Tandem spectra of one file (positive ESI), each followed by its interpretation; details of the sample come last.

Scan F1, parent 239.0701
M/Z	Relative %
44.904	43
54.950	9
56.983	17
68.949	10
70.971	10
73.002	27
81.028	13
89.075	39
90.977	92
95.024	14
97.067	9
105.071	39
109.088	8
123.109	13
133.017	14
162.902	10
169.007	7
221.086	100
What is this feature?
No confident match or formula. Retention time: 365 s.

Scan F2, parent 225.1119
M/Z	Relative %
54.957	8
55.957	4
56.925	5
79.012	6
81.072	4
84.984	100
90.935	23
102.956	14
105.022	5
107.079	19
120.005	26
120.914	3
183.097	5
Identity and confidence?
Ion formula C12H17O4+; adduct and structure open. This scan alone may not settle the call. Much of the strong signal is not assigned to this ion. Retention time: 364 s.

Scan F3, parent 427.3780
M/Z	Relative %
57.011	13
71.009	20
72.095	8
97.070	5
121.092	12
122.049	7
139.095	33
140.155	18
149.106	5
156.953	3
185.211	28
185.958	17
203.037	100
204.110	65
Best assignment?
Ion formula C26H51O4+; adduct and structure open. This scan alone may not settle the call. Much of the strong signal is not assigned to this ion. Retention time: 366 s.

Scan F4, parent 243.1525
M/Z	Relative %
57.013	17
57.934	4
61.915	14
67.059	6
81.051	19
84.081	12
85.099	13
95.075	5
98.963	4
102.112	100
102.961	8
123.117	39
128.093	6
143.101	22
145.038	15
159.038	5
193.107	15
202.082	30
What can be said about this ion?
Unassigned. Retention time: 366 s.

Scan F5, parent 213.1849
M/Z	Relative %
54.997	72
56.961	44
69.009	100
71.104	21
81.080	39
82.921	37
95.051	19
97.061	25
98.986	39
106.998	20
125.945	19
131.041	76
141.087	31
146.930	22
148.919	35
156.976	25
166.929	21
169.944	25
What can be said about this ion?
Best ion formula, uncertain: C13H25O2+. Much of the strong signal is not assigned to this ion. Retention time: 369 s.

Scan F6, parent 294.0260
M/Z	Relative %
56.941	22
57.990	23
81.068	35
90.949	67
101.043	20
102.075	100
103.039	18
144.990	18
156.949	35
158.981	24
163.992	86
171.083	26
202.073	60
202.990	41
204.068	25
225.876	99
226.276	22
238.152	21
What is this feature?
Unassigned. Retention time: 369 s.

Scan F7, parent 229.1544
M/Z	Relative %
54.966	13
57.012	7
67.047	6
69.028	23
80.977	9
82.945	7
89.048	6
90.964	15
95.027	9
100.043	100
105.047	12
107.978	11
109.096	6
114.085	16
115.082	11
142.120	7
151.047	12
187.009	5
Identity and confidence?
Best ion formula, uncertain: C11H21N2O3+. This scan alone may not settle the call. Much of the strong signal is not assigned to this ion. Retention time: 366 s.

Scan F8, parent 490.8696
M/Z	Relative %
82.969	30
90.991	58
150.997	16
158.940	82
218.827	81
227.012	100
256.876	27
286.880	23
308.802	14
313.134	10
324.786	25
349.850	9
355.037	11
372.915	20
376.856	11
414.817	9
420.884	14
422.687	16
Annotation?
Best ion formula, uncertain: C18H7BrCl2NaO6+. Retention time: 366 s.

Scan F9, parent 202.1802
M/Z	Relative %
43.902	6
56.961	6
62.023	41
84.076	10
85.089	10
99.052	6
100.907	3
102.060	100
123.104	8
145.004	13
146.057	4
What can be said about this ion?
Best ion formula, uncertain: C11H24NO2+. Retention time: 369 s.

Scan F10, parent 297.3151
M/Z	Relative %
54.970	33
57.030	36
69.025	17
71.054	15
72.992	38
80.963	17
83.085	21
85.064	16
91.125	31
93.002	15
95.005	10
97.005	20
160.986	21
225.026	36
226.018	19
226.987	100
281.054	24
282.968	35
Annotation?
No confident match or formula. Retention time: 366 s.

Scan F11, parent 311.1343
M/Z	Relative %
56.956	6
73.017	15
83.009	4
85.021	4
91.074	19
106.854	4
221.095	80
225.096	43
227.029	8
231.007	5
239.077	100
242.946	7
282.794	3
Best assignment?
Likely siloxane background ion. This scan alone may not settle the call. Retention time: 368 s.

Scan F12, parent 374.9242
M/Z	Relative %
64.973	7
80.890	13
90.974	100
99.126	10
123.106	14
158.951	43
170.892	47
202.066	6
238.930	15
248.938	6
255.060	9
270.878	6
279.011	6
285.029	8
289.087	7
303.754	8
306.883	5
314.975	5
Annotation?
Likely inorganic or metal-containing ion. Retention time: 368 s.

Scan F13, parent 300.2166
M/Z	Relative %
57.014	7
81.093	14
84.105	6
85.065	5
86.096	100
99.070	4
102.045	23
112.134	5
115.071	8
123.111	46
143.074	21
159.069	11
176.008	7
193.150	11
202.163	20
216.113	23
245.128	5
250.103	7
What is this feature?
Best ion formula, uncertain: C16H30NO4+. Retention time: 365 s.

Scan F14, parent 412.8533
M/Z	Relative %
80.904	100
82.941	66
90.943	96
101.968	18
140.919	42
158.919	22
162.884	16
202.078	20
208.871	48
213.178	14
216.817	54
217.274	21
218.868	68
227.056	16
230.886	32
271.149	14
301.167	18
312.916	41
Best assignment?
Likely inorganic or metal-containing ion. Retention time: 368 s.

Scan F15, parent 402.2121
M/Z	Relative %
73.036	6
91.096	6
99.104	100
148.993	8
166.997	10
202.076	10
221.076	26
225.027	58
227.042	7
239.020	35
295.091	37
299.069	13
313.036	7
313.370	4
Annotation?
Likely siloxane background ion. This scan alone may not settle the call. Retention time: 368 s.

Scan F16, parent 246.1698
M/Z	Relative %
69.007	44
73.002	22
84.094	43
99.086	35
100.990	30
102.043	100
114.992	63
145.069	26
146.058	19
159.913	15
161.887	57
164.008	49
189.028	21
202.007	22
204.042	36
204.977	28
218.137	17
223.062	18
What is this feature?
Best ion formula, uncertain: C12H24NO4+. This scan alone may not settle the call. Much of the strong signal is not assigned to this ion. Retention time: 367 s.

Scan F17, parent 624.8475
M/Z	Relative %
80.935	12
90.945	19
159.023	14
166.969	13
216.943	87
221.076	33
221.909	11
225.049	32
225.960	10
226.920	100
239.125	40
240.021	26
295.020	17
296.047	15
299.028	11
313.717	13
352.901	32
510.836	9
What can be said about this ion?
Likely inorganic or metal-containing ion. This scan alone may not settle the call. Retention time: 365 s.

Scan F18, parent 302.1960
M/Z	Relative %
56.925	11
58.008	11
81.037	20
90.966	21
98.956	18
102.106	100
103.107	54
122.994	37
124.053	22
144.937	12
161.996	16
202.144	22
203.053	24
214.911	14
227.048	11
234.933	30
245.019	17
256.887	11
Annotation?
Best ion formula, uncertain: C15H28NO5+. Much of the strong signal is not assigned to this ion. Retention time: 368 s.

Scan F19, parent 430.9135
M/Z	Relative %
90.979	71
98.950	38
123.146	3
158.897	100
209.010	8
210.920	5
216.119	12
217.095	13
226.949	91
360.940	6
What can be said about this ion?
Likely inorganic or metal-containing ion. Retention time: 366 s.

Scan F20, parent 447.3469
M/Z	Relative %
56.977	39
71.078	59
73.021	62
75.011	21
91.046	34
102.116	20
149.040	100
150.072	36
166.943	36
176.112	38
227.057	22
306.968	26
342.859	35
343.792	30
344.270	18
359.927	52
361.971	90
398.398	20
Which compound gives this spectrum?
Best ion formula, uncertain: C28H47O4+. Much of the strong signal is not assigned to this ion. Retention time: 366 s.

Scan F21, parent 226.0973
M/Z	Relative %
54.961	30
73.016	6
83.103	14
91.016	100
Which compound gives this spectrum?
Ranked ion formulas (unconfirmed): C13H12N3O+ (score 0.19, explains 37%). Retention time: 365 s.

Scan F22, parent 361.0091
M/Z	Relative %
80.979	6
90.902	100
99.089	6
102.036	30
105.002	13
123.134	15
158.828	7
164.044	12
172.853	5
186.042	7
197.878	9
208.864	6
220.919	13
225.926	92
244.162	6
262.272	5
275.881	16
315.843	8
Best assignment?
Likely inorganic or metal-containing ion. Retention time: 365 s.

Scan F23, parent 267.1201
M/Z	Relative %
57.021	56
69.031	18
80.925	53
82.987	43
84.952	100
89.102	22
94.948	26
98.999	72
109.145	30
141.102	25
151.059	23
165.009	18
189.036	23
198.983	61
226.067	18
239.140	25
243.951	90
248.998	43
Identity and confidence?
No confident match or formula. Retention time: 366 s.

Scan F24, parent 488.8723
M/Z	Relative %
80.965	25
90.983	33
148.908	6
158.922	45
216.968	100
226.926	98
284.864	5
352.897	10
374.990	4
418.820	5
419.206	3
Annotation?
Likely inorganic or metal-containing ion. Retention time: 366 s.

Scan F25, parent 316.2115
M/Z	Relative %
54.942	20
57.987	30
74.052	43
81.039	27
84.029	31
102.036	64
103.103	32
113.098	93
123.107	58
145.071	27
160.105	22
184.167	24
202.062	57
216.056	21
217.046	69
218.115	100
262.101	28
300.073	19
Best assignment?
Best ion formula, uncertain: C16H30NO5+. Much of the strong signal is not assigned to this ion. Retention time: 366 s.

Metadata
Species: Homo sapiens
Acquired on: Orbitrap Eclipse
This injection: method: MS/MS in quadrupole linear ion trap; material: plasma (NIST SRM 1950 reference material)
Study: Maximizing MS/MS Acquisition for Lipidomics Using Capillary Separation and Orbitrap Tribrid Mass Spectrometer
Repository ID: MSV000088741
